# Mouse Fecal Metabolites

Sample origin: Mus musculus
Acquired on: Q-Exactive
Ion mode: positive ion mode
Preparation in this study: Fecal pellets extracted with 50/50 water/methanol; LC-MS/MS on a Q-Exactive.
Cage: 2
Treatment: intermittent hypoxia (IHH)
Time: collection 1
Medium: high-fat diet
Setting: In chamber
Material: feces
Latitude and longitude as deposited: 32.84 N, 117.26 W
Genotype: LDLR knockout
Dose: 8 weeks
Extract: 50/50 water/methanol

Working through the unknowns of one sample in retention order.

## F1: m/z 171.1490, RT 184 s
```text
{55.055, 1885} [C4H7+]
{67.055, 1517} [C5H7+]
{69.071, 526} [C5H9+]
{72.045, 5087} [C3H6NO+ (loss of C6H13N)]
{79.055, 588} [C6H7+ (loss of C3H12N2O)]
{83.050, 417} [C5H7O+ (loss of C4H12N2)]
{83.086, 2805} [C6H11+ (loss of C3H8N2O)]
{84.081, 544} [C5H10N+ (loss of C4H9NO)]
{89.071, 8603} [C3H9N2O+ (loss of C6H10)]
{93.071, 710} [C7H9+ (loss of C2H10N2O)]
{95.086, 317}
{97.101, 1372} [C7H13+ (loss of C2H6N2O)]
{99.004, 399}
{107.087, 873} [C8H11+ (loss of CH8N2O)]
{109.101, 1221} [C8H13+ (loss of CH6N2O)]
{111.044, 1034}
{111.082, 582} [C7H11O+ (loss of C2H8N2)]
{122.019, 1915}
{125.098, 614}
{129.057, 633}
{130.968, 646}
{132.005, 522}
{137.056, 1008}
{139.041, 563}
{148.977, 1631}
{150.014, 3562}
{152.145, 1012}
{171.149, 9999} [precursor]
```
Tentatively 3-Cyclohexyl-1,1-dimethylurea, CN(C)C(=O)NC1CCCCC1 (C9H18N2O, [M+H]+). Confidence 0.60.
Chance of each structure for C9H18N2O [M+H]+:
- 3-Cyclohexyl-1,1-dimethylurea, CN(C)C(=O)NC1CCCCC1 60%
- not listed 40%

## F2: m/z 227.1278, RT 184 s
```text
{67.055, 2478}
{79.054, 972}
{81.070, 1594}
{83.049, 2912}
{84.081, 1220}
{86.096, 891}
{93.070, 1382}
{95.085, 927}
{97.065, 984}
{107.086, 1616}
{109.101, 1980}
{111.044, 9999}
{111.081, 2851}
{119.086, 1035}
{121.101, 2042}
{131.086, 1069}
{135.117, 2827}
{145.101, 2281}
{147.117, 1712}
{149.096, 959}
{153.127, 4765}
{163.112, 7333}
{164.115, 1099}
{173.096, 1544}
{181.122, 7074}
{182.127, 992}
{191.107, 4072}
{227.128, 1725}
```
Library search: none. No confident formula. Losses from the precursor: 2 H2O to 191.107, CH2O2 to 181.122, CH2O2 + H2O to 163.112, C2H2O3 to 153.127. By mass alone: 147.117 C11H15+, 135.117 C10H15+, 121.101 C9H13+, 119.086 C9H11+, 109.101 C8H13+, 107.086 C8H11+, 93.070 C7H9+, 86.096 C5H12N+, 84.081 C5H10N+, 81.070 C6H9+, 79.054 C6H7+, 67.055 C5H7+.

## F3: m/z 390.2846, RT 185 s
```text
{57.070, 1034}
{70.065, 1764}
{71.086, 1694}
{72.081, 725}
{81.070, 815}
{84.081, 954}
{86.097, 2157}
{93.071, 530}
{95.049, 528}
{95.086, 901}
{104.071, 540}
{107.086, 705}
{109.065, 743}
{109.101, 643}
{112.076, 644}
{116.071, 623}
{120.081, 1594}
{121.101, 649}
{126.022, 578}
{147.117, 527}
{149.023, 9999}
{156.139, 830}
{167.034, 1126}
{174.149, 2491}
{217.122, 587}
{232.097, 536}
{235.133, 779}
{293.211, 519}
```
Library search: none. No confident formula. By mass alone: 147.117 C11H15+, 121.101 C9H13+, 120.081 C8H10N+, 116.071 C5H10NO2+, 109.101 C8H13+, 107.086 C8H11+, 104.071 C4H10NO2+, 93.071 C7H9+, 86.097 C5H12N+, 84.081 C5H10N+, 81.070 C6H9+, 72.081 C4H10N+, 71.086 C5H11+, 70.065 C4H8N+, 57.070 C4H9+. Commonly read as 120.081 (phenylalanine immonium), 86.097 (leucine or isoleucine immonium), 70.065 (proline immonium), though other structures fit.

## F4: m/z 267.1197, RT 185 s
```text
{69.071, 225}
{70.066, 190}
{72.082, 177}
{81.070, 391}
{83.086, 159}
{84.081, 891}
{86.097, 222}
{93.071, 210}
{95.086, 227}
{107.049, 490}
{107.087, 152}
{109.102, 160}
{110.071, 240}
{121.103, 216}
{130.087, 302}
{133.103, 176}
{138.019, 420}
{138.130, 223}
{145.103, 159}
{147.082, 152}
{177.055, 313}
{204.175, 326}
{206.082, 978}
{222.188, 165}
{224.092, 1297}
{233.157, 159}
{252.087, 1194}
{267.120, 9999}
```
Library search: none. No confident formula. By mass alone: 121.103 C9H13+, 109.102 C8H13+, 107.087 C8H11+, 95.086 C7H11+, 93.071 C7H9+, 84.081 C5H10N+, 83.086 C6H11+, 81.070 C6H9+, 72.082 C4H10N+, 70.066 C4H8N+, 69.071 C5H9+. Commonly read as 84.081 (lysine or pipecolate immonium), though other structures fit.

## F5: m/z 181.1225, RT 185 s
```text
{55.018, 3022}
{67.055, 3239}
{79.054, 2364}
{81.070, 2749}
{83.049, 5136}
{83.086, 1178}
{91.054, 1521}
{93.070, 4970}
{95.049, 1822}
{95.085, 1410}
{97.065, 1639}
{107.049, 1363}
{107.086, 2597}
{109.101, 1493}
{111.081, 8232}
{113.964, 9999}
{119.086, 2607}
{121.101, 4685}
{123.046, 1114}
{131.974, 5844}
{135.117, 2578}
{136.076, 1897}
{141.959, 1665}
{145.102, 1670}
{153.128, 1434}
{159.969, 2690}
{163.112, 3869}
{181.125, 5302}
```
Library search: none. No confident formula. Losses from the precursor: H2O to 163.112, 2 H2O to 145.102, CH2O2 to 135.117, C2H4O2 to 121.101. By mass alone: 135.117 C10H15+, 121.101 C9H13+, 119.086 C9H11+, 109.101 C8H13+, 107.086 C8H11+, 83.086 C6H11+, 81.070 C6H9+, 79.054 C6H7+, 67.055 C5H7+, 55.018 C3H3O+.

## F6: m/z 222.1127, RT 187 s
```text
{67.055, 836} [C5H7+]
{69.070, 558} [C5H9+]
{81.070, 587} [C6H9+]
{82.065, 4599} [C5H8N+]
{84.081, 658} [C5H10N+]
{91.055, 429} [C7H7+]
{93.070, 680} [C7H9+]
{94.065, 1739} [C6H8N+]
{95.049, 1175} [C6H7O+]
{95.086, 633} [C7H11+]
{107.087, 400} [C8H11+]
{110.060, 4514} [C6H8NO+]
{113.060, 1399} [C6H9O2+]
{119.087, 348}
{120.081, 486} [C8H10N+]
{121.103, 428} [C9H13+]
{138.055, 9999} [C7H8NO2+ (loss of C5H8O)]
{139.059, 837}
{148.112, 3574} [C10H14N+ (loss of C2H2O3)]
{149.117, 416}
{155.977, 817}
{156.985, 442}
{176.110, 397}
{177.956, 740}
{194.118, 7577} [C11H16NO2+ (loss of CO)]
{195.121, 1147}
{200.973, 986}
{222.113, 1324} [precursor]
```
C12H16NO3+; most likely C12H15NO3 as [M+H]+. No structure assigned. Confidence 0.78.

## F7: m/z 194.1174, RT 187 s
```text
{58.066, 680} [C3H8N+]
{67.055, 754} [C5H7+]
{69.071, 318} [C5H9+]
{79.054, 693} [C6H7+]
{81.070, 1179} [C6H9+]
{82.065, 1217} [C5H8N+]
{84.082, 341} [C5H10N+]
{91.054, 425} [C7H7+]
{93.070, 1204} [C7H9+]
{94.065, 579} [C6H8N+]
{95.086, 537} [C7H11+ (loss of C4H5NO2)]
{105.071, 361} [C8H9+ (loss of C3H7NO2)]
{107.050, 341} [C7H7O+ (loss of C4H9NO)]
{107.087, 656} [C8H11+ (loss of C3H5NO2)]
{113.061, 375} [C6H9O2+ (loss of C5H7N)]
{121.102, 451} [C9H13+ (loss of C2H3NO2)]
{131.087, 388}
{133.101, 733} [C10H13+ (loss of CH3NO2)]
{135.044, 2084} [C8H7O2+ (loss of C3H9N)]
{135.117, 1323} [C10H15+ (loss of CHNO2)]
{138.055, 4655} [C7H8NO2+ (loss of C4H8)]
{139.059, 417}
{145.028, 863}
{148.112, 1606} [C10H14N+ (loss of CH2O2)]
{149.132, 403}
{152.144, 493}
{177.055, 1317}
{194.118, 9999} [precursor]
```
C11H16NO2+; most likely C11H15NO2 as [M+H]+. No structure assigned. Confidence 0.85.

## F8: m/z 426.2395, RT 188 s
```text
{69.070, 162}
{70.065, 682} [C4H8N+]
{72.081, 412} [C4H10N+]
{84.081, 458} [C5H10N+]
{86.096, 4604} [C5H12N+]
{87.100, 246}
{93.070, 123}
{95.086, 134}
{107.085, 127}
{110.071, 235}
{116.071, 357}
{120.081, 9999} [C8H10N+]
{121.065, 270}
{121.084, 846}
{130.086, 139}
{136.076, 175}
{156.077, 141}
{166.086, 522} [C9H12NO2+]
{180.102, 189}
{220.097, 133}
{233.165, 3523} [C14H21N2O+]
{234.168, 554}
{261.159, 882} [C15H21N2O2+]
{262.162, 196}
{267.149, 795} [C17H19N2O+]
{268.151, 164}
{279.170, 469} [C15H23N2O3+]
{295.144, 239}
```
Tentatively Leu-Phe-Phe, CC(C)CC(N)C(=O)NC(Cc1ccccc1)C(=O)NC(Cc1ccccc1)C(=O)O or a related isomer (C24H31N3O4, [M+H]+). Confidence 0.53.
Chance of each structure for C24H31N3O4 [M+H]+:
- Phe-Leu-Phe, CC(C)CC(NC(=O)C(N)Cc1ccccc1)C(=O)NC(Cc1ccccc1)C(=O)O 25%
- Leu-Phe-Phe, CC(C)CC(N)C(=O)NC(Cc1ccccc1)C(=O)NC(Cc1ccccc1)C(=O)O 14%
- Phe-Phe-Leu, CC(C)CC(NC(=O)C(Cc1ccccc1)NC(=O)C(N)Cc1ccccc1)C(=O)O 4%
- Phe-Ile-Phe, CCC(C)C(NC(=O)C(N)Cc1ccccc1)C(=O)NC(Cc1ccccc1)C(=O)O 3%
- not listed 54%

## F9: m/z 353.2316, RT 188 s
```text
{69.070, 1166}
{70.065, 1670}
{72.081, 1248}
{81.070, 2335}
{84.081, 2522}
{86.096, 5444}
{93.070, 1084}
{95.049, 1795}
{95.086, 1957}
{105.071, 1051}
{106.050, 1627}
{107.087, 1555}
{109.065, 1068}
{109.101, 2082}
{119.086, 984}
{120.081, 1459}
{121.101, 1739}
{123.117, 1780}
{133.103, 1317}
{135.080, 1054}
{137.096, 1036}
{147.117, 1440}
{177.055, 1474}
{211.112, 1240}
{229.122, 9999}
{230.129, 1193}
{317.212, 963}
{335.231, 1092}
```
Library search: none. No confident formula. By mass alone: 147.117 C11H15+, 123.117 C9H15+, 121.101 C9H13+, 120.081 C8H10N+, 119.086 C9H11+, 107.087 C8H11+, 106.050 C3H8NO3+, 95.086 C7H11+, 93.070 C7H9+, 86.096 C5H12N+, 84.081 C5H10N+, 81.070 C6H9+, 72.081 C4H10N+, 70.065 C4H8N+, 69.070 C5H9+. Commonly read as 86.096 (leucine or isoleucine immonium), 84.081 (lysine or pipecolate immonium), 70.065 (proline immonium), though other structures fit.

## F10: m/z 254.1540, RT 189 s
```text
{67.055, 106}
{69.070, 158} [C5H9+]
{81.070, 178} [C6H9+]
{83.086, 110}
{84.081, 198} [C5H10N+]
{93.070, 129} [C7H9+]
{95.086, 243} [C7H11+]
{107.086, 152} [C8H11+]
{109.101, 200} [C8H13+]
{119.086, 147} [C9H11+]
{121.065, 229} [C8H9O+]
{123.117, 210} [C9H15+]
{133.101, 154} [C10H13+]
{135.081, 178} [C9H11O+]
{137.096, 197} [C9H13O+]
{179.107, 930}
{180.111, 187}
{189.164, 190}
{201.127, 129} [C14H17O+ (loss of C3H3N)]
{207.175, 250}
{211.098, 153}
{219.138, 198}
{226.124, 130} [C15H16NO+ (loss of C2H4)]
{235.169, 325}
{236.174, 108}
{239.130, 3039}
{240.134, 620}
{254.154, 9999} [precursor]
```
Best ion formula, uncertain: C17H20NO+. Confidence 0.74.

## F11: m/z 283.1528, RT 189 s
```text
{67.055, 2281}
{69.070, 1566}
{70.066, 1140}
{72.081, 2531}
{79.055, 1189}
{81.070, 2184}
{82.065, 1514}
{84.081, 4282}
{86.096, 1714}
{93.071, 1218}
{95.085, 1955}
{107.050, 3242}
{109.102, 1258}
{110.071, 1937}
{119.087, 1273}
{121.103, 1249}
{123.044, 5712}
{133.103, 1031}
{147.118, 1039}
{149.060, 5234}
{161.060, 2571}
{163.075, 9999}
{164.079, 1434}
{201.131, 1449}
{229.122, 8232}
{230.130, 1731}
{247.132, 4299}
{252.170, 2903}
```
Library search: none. No confident formula. Losses from the precursor: 2 H2O to 247.132, 3 H2O to 229.122. By mass alone: 121.103 C9H13+, 109.102 C8H13+, 93.071 C7H9+, 86.096 C5H12N+, 84.081 C5H10N+, 82.065 C5H8N+, 81.070 C6H9+, 79.055 C6H7+, 72.081 C4H10N+, 70.066 C4H8N+, 69.070 C5H9+, 67.055 C5H7+. Commonly read as 86.096 (leucine or isoleucine immonium), 84.081 (lysine or pipecolate immonium), though other structures fit.

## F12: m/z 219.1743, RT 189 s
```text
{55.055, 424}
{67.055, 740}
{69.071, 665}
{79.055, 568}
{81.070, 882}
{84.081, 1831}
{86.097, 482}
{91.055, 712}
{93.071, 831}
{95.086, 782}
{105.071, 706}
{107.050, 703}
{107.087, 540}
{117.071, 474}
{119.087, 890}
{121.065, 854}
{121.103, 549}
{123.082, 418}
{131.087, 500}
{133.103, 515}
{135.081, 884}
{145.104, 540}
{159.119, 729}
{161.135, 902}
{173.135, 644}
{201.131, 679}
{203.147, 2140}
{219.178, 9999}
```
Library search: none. No confident formula. By mass alone: 123.082 C8H11O+, 121.103 C9H13+, 107.087 C8H11+, 95.086 C7H11+, 93.071 C7H9+, 91.055 C7H7+, 81.070 C6H9+, 79.055 C6H7+, 69.071 C5H9+, 67.055 C5H7+, 55.055 C4H7+. Commonly read as 91.055 (benzyl or tropylium), though other structures fit.

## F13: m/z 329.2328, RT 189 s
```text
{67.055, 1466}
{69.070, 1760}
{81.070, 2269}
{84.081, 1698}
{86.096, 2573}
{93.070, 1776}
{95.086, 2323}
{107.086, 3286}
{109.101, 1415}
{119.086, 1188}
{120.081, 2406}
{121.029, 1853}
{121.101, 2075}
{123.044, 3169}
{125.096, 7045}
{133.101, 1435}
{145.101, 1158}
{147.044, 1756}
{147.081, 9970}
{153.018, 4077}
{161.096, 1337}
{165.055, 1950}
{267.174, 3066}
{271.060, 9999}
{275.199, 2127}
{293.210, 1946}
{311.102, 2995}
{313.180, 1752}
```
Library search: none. No confident formula. Losses from the precursor: 2 H2O to 293.210, 3 H2O to 275.199. By mass alone: 133.101 C10H13+, 121.101 C9H13+, 120.081 C8H10N+, 119.086 C9H11+, 107.086 C8H11+, 93.070 C7H9+, 86.096 C5H12N+, 84.081 C5H10N+, 81.070 C6H9+, 69.070 C5H9+, 67.055 C5H7+. Commonly read as 120.081 (phenylalanine immonium), 86.096 (leucine or isoleucine immonium), 84.081 (lysine or pipecolate immonium), though other structures fit.

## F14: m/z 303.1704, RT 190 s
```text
{72.081, 199}
{81.070, 295}
{83.086, 211}
{84.081, 324}
{86.096, 807} [C5H12N+]
{93.071, 241}
{95.050, 248}
{95.086, 311}
{105.070, 195}
{107.050, 187}
{107.086, 235}
{109.101, 247}
{120.081, 294}
{121.101, 235}
{124.076, 1744} [C7H10NO+]
{126.091, 339}
{133.102, 222}
{137.024, 504} [C7H5O3+]
{138.092, 329}
{146.060, 366}
{180.102, 9999} [C10H14NO2+]
{181.106, 1039}
{257.128, 447} [C15H17N2O2+ (loss of C2H6O)]
{258.075, 268}
{259.144, 416} [C15H19N2O2+ (loss of C2H4O)]
{285.128, 651}
{286.071, 255}
{303.173, 216} [precursor]
```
Best ion formula, uncertain: C17H23N2O3+. Confidence 0.53.

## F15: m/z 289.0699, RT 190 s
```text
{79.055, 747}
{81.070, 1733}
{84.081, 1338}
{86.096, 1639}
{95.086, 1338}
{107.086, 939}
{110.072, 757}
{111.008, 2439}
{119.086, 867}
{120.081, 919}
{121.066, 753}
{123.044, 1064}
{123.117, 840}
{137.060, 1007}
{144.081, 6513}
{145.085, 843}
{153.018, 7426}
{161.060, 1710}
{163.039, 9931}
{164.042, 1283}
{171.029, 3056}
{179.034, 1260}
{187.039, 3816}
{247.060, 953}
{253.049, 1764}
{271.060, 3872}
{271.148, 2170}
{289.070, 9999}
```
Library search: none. Formula candidates: C10H14ClN4O4+ 0.19. Losses from the precursor: H2O to 271.060, 2 H2O to 253.049. By mass alone: 119.086 C9H11+, 111.008 C5H3O3+, 107.086 C8H11+, 95.086 C7H11+, 86.096 C5H12N+, 84.081 C5H10N+, 81.070 C6H9+, 79.055 C6H7+. Commonly read as 86.096 (leucine or isoleucine immonium), though other structures fit.
